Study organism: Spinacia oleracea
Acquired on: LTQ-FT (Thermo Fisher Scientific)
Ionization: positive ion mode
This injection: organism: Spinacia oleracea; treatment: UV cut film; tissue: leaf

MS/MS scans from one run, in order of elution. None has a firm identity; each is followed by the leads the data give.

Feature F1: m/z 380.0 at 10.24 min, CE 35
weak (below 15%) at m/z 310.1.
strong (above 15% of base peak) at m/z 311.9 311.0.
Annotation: Likely inorganic or metal-containing ion. A better scan would help confirm this. (p = 0.78)

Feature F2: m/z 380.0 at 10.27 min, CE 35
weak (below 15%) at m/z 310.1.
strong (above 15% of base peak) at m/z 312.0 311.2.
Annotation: Likely inorganic or metal-containing ion. A better scan would help confirm this. (p = 0.78)

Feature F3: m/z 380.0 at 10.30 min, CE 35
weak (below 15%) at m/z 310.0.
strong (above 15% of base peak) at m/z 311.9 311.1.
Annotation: Likely inorganic or metal-containing ion. A better scan would help confirm this. (p = 0.78)

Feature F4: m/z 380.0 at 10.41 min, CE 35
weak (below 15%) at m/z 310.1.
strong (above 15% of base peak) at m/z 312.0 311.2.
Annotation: Likely inorganic or metal-containing ion. A better scan would help confirm this. (p = 0.78)

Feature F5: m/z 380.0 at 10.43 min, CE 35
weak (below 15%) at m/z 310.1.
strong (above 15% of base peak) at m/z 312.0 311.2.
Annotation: Likely inorganic or metal-containing ion. A better scan would help confirm this. (p = 0.78)

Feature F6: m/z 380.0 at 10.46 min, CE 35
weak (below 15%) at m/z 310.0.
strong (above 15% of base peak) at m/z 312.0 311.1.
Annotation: Likely inorganic or metal-containing ion. A better scan would help confirm this. (p = 0.78)

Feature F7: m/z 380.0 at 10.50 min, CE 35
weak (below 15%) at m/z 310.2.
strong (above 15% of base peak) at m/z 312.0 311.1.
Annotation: Likely inorganic or metal-containing ion. A better scan would help confirm this. (p = 0.78)

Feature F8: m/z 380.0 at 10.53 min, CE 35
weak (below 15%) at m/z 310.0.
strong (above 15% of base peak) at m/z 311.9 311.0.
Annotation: Likely inorganic or metal-containing ion. A better scan would help confirm this. (p = 0.78)

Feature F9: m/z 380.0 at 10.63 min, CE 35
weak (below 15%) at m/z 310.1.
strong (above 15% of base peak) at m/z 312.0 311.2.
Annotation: Likely inorganic or metal-containing ion. A better scan would help confirm this. (p = 0.78)

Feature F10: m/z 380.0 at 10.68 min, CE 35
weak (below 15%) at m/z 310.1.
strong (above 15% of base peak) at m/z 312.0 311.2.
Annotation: Likely inorganic or metal-containing ion. A better scan would help confirm this. (p = 0.78)

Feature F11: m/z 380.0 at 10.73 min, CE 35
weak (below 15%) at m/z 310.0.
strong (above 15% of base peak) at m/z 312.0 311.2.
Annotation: Likely inorganic or metal-containing ion. A better scan would help confirm this. (p = 0.78)

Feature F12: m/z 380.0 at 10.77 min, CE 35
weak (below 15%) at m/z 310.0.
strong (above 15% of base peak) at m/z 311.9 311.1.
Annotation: Likely inorganic or metal-containing ion. A better scan would help confirm this. (p = 0.78)

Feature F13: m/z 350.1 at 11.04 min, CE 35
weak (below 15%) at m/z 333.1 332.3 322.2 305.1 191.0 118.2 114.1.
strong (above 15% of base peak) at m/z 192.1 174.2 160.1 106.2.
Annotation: Tentatively Ampicillin, CC1(C)SC2C(NC(=O)C(N)c3ccccc3)C(=O)N2C1C(=O)O or a related isomer (C16H19N3O4S, [M+H]+). This spectrum alone may not be enough to confirm it. (p = 0.51).
Candidates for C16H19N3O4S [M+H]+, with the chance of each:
  Ampicillin, CC1(C)SC2C(NC(=O)C(N)c3ccccc3)C(=O)N2C1C(=O)O, p=35%
  CC1(C)SC(=O)C(NC(=O)C(N)c2ccccc2)=CNC1C(=O)O, p=7%
  CC1(C)SC2C(C(=O)O)N=C(C(N)c3ccccc3)N2C1C(=O)O, p=4%
  none of these, p=54%

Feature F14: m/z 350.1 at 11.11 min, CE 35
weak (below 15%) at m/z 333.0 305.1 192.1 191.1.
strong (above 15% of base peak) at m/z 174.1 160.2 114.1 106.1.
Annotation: Tentative composition C16H20N3O4S+. This spectrum alone may not be enough to confirm it.

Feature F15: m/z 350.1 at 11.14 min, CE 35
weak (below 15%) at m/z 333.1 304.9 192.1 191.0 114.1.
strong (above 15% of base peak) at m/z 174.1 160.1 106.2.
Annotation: Tentatively Ampicillin, CC1(C)SC2C(NC(=O)C(N)c3ccccc3)C(=O)N2C1C(=O)O or a related isomer (C16H19N3O4S, [M+H]+). This spectrum alone may not be enough to confirm it. (p = 0.51).
Candidates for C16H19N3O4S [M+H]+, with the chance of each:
  Ampicillin, CC1(C)SC2C(NC(=O)C(N)c3ccccc3)C(=O)N2C1C(=O)O, p=35%
  CC1(C)SC(=O)C(NC(=O)C(N)c2ccccc2)=CNC1C(=O)O, p=7%
  CC1(C)SC2C(C(=O)O)N=C(C(N)c3ccccc3)N2C1C(=O)O, p=4%
  none of these, p=54%

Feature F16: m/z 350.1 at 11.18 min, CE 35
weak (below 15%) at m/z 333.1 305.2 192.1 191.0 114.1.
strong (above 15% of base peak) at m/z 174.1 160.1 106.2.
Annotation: Tentative composition C16H20N3O4S+. This spectrum alone may not be enough to confirm it.
